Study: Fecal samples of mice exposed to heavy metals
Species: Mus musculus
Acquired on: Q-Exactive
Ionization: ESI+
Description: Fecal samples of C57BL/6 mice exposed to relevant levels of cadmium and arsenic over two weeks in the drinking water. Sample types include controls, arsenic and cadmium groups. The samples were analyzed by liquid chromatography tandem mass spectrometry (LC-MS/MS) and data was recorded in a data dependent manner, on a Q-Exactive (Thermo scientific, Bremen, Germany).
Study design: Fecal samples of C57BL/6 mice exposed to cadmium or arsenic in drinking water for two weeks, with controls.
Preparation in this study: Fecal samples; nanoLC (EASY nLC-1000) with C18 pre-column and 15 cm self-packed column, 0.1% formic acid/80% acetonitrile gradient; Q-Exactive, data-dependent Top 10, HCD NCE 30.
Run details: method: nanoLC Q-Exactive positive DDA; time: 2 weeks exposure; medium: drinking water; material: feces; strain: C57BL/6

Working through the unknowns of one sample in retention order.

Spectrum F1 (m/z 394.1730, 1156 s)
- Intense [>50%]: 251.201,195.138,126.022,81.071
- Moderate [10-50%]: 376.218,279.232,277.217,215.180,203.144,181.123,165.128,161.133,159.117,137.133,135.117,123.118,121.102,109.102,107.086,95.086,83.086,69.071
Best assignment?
Small ions: 165.128 C11H17O+, 161.133 C12H17+, 159.117 C12H15+, 137.133 C10H17+, 135.117 C10H15+, 123.118 C9H15+, 121.102 C9H13+, 109.102 C8H13+, 107.086 C8H11+, 95.086 C7H11+, 83.086 C6H11+, 81.071 C6H9+, 69.071 C5H9+. No confident formula. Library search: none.

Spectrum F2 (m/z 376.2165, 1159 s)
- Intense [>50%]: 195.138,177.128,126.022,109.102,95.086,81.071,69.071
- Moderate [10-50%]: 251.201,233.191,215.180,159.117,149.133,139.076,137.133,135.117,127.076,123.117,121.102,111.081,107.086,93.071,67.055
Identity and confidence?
Candidate ion formulas, none certain: C18H34NO5S+ 0.51. The first would be C18H33NO5S as [M+H]+. If C18H34NO5S+: assigned ions: 251.201 C16H27O2+, 233.191 C16H25O+, 215.180 C16H23+, 195.138 C12H19O2+, 177.128 C12H17O+, 159.117 C12H15+, 149.133 C11H17+, 139.076 C8H11O2+, 137.133 C10H17+, 135.117 C10H15+, 127.076 C7H11O2+, 126.022 C2H8NO3S+, 123.117 C9H15+, 121.102 C9H13+, 111.081 C7H11O+, 109.102 C8H13+, 107.086 C8H11+, 95.086 C7H11+, 93.071 C7H9+, 81.071 C6H9+, 69.071 C5H9+, 67.055 C5H7+. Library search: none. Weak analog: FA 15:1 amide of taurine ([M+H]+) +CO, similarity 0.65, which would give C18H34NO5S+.

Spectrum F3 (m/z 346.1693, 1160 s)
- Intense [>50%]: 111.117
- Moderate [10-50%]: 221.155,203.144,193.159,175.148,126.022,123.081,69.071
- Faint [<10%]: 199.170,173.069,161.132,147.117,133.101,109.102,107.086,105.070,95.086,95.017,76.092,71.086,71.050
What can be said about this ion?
Candidate ion formulas, none certain: C16H28NO5S+ 0.73. The first would be C16H27NO5S as [M+H]+. If C16H28NO5S+: assigned ions: 221.155 C14H21O2+, 203.144 C14H19O+, 193.159 C13H21O+, 175.148 C13H19+, 126.022 C2H8NO3S+, 123.081 C8H11O+, 111.117 C8H15+, 95.086 C7H11+, 69.071 C5H9+. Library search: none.

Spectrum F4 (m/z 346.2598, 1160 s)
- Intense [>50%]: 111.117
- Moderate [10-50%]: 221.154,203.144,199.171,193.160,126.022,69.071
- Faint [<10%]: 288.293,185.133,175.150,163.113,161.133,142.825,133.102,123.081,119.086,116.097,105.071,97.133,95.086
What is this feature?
Best ion formula, uncertain: C18H36NO5+. This ion alone may not settle the call.
Annotated peaks: 69.071 C5H9+ | 111.117 C8H15+ | 123.081 C8H11O+ | 133.102 C10H13+ | 175.150 C13H19+ | 199.171 C12H23O2+

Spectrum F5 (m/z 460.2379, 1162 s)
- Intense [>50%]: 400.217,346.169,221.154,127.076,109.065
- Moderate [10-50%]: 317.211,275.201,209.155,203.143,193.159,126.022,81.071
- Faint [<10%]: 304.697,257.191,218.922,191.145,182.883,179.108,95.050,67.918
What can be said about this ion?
Best ion formula, uncertain: C22H38NO7S+. A better scan would help confirm this.
Annotated peaks: 81.071 C6H9+ | 95.050 C6H7O+ | 109.065 C7H9O+ | 126.022 C2H8NO3S+ | 127.076 C7H11O2+ | 179.108 C11H15O2+ | 191.145 C13H19O+ | 193.159 C13H21O+ | 203.143 C14H19O+ | 209.155 C13H21O2+ | 221.154 C14H21O2+ | 257.191 C18H25O+ | 275.201 C18H27O2+ | 317.211 C20H29O3+ | 346.169 C16H28NO5S+ | 400.217 C20H34NO5S+ (C2H4O2 lost)

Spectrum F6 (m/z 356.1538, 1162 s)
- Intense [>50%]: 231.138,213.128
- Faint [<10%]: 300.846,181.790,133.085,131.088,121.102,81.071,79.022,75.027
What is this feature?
Best ion formula, uncertain: C17H26NO5S+.
Annotated peaks: 75.027 C3H7S+ | 79.022 C2H7OS+ | 121.102 C9H13+ | 213.128 C15H17O+ | 231.138 C15H19O2+

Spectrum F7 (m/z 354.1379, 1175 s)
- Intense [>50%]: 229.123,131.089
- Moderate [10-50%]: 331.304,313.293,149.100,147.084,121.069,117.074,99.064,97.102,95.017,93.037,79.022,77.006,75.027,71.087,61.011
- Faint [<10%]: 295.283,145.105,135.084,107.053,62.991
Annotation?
Candidate ion formulas, none certain: C17H24NO5S+ 0.67. The first would be C17H23NO5S as [M+H]+. If C17H24NO5S+: assigned ions: 229.123 C15H17O2+, 149.100 C7H17OS+, 147.084 C7H15OS+, 145.105 C8H17S+, 135.084 C6H15OS+, 131.089 C7H15S+, 121.069 C5H13OS+, 117.074 C6H13S+, 107.053 C4H11OS+, 97.102 C7H13+, 95.017 C2H7O2S+, 93.037 C3H9OS+, 79.022 C2H7OS+, 77.006 C2H5OS+, 75.027 C3H7S+, 71.087 C5H11+, 61.011 C2H5S+. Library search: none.

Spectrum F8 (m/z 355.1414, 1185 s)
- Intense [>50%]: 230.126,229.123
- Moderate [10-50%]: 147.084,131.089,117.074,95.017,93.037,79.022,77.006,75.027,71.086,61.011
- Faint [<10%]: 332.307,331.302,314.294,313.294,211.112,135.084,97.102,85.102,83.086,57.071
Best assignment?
Small ions: 97.102 C7H13+, 71.086 C5H11+, 57.071 C4H9+. No confident formula. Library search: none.

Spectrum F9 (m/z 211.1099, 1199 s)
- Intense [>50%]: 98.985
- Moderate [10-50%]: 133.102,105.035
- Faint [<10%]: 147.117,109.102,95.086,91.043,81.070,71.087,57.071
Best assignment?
[M+H]+ of C8H19O4P; a weak lead is Di-n-butyl phosphate, CCCCOP(=O)(O)OCCCC or something close to it. Likely class: Organic phosphoric acids and derivatives.
Chance of each structure for C8H19O4P [M+H]+: Di-n-butyl phosphate, CCCCOP(=O)(O)OCCCC, p=37% | none of these, p=63%
Annotated peaks: 57.071 C4H9+ | 71.087 C5H11+ | 81.070 C6H9+ | 95.086 C7H11+ | 98.985 H4O4P+ | 109.102 C8H13+
